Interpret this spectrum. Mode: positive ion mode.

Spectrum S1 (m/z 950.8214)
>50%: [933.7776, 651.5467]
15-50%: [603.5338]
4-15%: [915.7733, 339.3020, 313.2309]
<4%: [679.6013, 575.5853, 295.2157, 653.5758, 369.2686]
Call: The ion is C61H108NO6+. A better scan would help confirm this. Retention 27.7 min.

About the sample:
Source: Homo sapiens
Mass spectrometer: LTQ Orbitrap Velos
Preparation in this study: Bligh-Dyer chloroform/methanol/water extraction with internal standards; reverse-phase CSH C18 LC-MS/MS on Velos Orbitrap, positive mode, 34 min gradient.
This injection: material: cells; treatment: viral protein orf6 plasmid; time: 48 h; strain: HEK293T
Title: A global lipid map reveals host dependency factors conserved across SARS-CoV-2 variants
